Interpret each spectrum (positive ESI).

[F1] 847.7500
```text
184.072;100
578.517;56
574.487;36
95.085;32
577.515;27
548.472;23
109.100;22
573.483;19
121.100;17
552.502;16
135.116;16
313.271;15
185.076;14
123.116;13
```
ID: By mass alone: 135.116 C10H15+, 123.116 C9H15+, 121.100 C9H13+, 109.100 C8H13+, 95.085 C7H11+. Eluted at 67.3 min.

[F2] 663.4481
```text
495.262;100 (C30H40O4P+)
439.200;49 (C26H32O4P+)
551.325;17 (C34H48O4P+)
383.137;11 (C22H24O4P+)
607.385;3
327.076;1
```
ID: [M+H]+ of C42H63O4P; probably Tris(2,4-di-tert-butylphenyl)phosphate, CC(C)(C)c1ccc(OP(=O)(Oc2ccc(C(C)(C)C)cc2C(C)(C)C)Oc2ccc(C(C)(C)C)cc2C(C)(C)C)c(C(C)(C)C)c1 or a near isomer. Class: Organic phosphoric acids and derivatives. Estimated probability 0.83. Eluted at 57.6 min.
Candidates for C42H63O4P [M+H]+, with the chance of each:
- Tris(2,4-di-tert-butylphenyl)phosphate, CC(C)(C)c1ccc(OP(=O)(Oc2ccc(C(C)(C)C)cc2C(C)(C)C)Oc2ccc(C(C)(C)C)cc2C(C)(C)C)c(C(C)(C)C)c1: 0.43
- tris(3,5-ditert-butylphenyl) phosphate, CC(C)(C)c1cc(OP(=O)(Oc2cc(C(C)(C)C)cc(C(C)(C)C)c2)Oc2cc(C(C)(C)C)cc(C(C)(C)C)c2)cc(C(C)(C)C)c1: 0.03
- something else: 0.54

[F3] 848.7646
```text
575.521;100 (C34H71O6+)
551.515;64
549.509;56
577.516;56 (C37H69O4+)
603.569;14 (C40H75O3+)
831.750;13
547.504;10 (C36H67O3+)
576.188;4
579.546;4
605.572;3
552.258;2
578.171;2
523.507;2
313.247;2
```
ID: Tentative composition C53H102NO6+. A better scan would help confirm this. Estimated probability 0.76. Eluted at 68.3 min.

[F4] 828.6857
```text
666.647;100
629.568;10 (C38H77O6+)
184.007;10 (C3H6NO8+)
687.669;8
785.569;4
810.706;4
667.330;4
769.441;3
643.614;2
185.011;2
786.624;1
628.571;1
648.734;1
686.832;1
```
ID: Likely the lipid HexCer 42:1;O3 (C48H93NO9, [M+H]+). A better scan would help confirm this. Estimated probability 0.86. Eluted at 54.7 min.

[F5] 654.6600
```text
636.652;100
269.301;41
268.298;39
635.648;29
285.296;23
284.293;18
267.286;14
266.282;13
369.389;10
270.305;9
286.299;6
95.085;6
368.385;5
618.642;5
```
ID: Losses from the precursor: H2O to 636.652. By mass alone: 95.085 C7H11+. Eluted at 61.7 min.

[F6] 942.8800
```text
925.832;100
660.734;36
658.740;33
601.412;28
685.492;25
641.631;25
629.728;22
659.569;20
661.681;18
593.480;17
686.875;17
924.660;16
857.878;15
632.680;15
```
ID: Tentative composition C61H116NO5+. Another ion of the same compound would help confirm this. Eluted at 73.3 min.

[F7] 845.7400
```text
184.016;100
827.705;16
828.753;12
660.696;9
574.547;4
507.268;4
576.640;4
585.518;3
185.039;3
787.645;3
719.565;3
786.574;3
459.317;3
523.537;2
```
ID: Tentative composition C49H102N2O6P+. Eluted at 64.4 min.

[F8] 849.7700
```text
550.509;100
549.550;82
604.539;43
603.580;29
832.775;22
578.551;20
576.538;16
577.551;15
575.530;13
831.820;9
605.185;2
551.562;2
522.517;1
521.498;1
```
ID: Tentative composition C53H102NO6+. What was isolated is the M+1 isotope of that ion. Eluted at 67.3 min.

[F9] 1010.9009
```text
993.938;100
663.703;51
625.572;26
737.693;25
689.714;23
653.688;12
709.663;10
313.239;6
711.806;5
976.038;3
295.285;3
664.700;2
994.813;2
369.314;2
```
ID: Tentative composition C65H120NO6+. A better scan would help confirm this. Eluted at 72.8 min.

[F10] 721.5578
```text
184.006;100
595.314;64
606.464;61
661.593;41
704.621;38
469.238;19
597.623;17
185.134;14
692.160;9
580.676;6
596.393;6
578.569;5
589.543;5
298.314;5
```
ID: Tentative composition C42H78N2O5P+. A better scan would help confirm this. Eluted at 80.0 min.

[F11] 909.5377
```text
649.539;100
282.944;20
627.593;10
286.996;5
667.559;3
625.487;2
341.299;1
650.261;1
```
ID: Tentative composition C49H82O13P+. A better scan would help confirm this. Eluted at 87.2 min.

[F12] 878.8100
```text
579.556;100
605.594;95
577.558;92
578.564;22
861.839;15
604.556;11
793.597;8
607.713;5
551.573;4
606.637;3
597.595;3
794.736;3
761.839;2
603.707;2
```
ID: Tentative composition C55H108NO6+. Eluted at 80.2 min.

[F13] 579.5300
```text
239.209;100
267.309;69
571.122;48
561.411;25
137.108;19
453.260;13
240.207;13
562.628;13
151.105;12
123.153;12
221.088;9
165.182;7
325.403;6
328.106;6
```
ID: Composition C37H71O4+; not identified further. A better scan would help confirm this. Eluted at 75.5 min.

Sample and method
Species: Homo sapiens
Mass spectrometer: LTQ Orbitrap Velos
Preparation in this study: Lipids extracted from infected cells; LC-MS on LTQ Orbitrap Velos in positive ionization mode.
Treatment: icSARS-CoV infection
Method: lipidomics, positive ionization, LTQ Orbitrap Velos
Time: 24 h post-infection
Dose: MOI 5
Strain: 2B4
Material: cells
Dataset: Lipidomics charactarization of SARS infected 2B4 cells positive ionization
